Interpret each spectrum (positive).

spec = Spectrum(Title=1, PrecMz=86.0962, peak_list=[(44.050, 31, "C2H6N+ loss of C3H6"), (50.933, 27), (86.097, 100, "C5H12N+ (precursor)")])
ID: Likely formula C5H11N ([M+H]+, ion C5H12N+). This scan alone may not settle the call. It comes off at 11.7 min. CE 50.
Chance of each structure: Piperidine, C1CCNCC1 as [M+H]+ 0.28; 4-aminopentan-2-ol, CC(N)CC(C)O as [M+H-H2O]+ 0.05; 3-methylbutan-1-imine, CC(C)CC=N as [M+H]+ 0.03; not listed 0.64

spec = Spectrum(Title=2, PrecMz=151.0963, peak_list=[(41.441, 35), (45.034, 100, "C2H5O+"), (62.093, 42)])
ID: [M+H]+ of C6H14O4, probably Triethylene glycol, OCCOCCOCCO. Likely class: Organooxygen compounds. This scan alone may not settle the call. It comes off at 11.7 min. CE 50.
Chance of each structure for C6H14O4 [M+H]+: Triethylene glycol, OCCOCCOCCO 0.72; not listed 0.28

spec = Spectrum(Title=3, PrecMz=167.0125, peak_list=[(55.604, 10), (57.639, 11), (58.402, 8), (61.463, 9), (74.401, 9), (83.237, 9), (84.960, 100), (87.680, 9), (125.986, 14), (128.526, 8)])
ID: Likely calcium adduct ion: CaC5H7N2O2+. This scan alone may not settle the call. It comes off at 11.7 min. CE 50.

spec = Spectrum(Title=4, PrecMz=100.1118, peak_list=[(47.362, 6), (50.843, 7), (53.760, 6), (55.054, 17, "C4H7+ loss of C2H7N"), (83.086, 14, "C6H11+ loss of NH3"), (100.112, 100, "C6H14N+ (precursor)")])
ID: Ion formula C6H14N+; adduct and structure open. It comes off at 11.7 min. CE 50.

spec = Spectrum(Title=5, PrecMz=251.1850, Charge="1+", peak_list=[(53.184, 46), (59.049, 100, "C3H7O+"), (61.843, 52)])
ID: Tentative composition C12H27O5+. This scan alone may not settle the call. It comes off at 11.7 min. CE 50.
Chance of each structure for C12H26O5 [M+H]+: Tetrapropylene glycol, CC(O)COC(C)COC(C)COC(C)CO 0.19; not listed 0.81

spec = Spectrum(Title=6, PrecMz=148.0602, peak_list=[(40.482, 12), (84.044, 100, "C4H6NO+ loss of CH2O2 + H2O"), (86.304, 12), (139.471, 13)])
ID: Likely formula C5H9NO4 ([M+H]+, ion C5H10NO4+). This scan alone may not settle the call. It comes off at 11.7 min. CE 50.
Chance of each structure for C5H9NO4 [M+H]+: glutamic acid, NC(CCC(=O)O)C(=O)O 0.44; 4-Hydroxyglutamate semialdehyde, NC(CC(O)C=O)C(=O)O 0.06; not listed 0.50

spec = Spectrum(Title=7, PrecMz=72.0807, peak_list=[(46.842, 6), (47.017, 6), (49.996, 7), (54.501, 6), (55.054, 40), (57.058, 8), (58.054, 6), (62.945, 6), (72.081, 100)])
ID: Ion formula C4H10N+; adduct and structure open. This scan alone may not settle the call. It comes off at 11.7 min. CE 50.

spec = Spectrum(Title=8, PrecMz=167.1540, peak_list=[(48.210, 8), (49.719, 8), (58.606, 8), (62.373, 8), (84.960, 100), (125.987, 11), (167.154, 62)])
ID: Reads as inorganic or metal-containing ion. This scan alone may not settle the call. The spectrum may be mixed. It comes off at 11.7 min. CE 50.

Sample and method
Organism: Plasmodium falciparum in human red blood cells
Acquired on: Thermo Orbitrap Exploris 240
Health: infected
Time: 12 h
Strain: PfD7-GFP
Dose: 41 µM
Material: red blood cells
This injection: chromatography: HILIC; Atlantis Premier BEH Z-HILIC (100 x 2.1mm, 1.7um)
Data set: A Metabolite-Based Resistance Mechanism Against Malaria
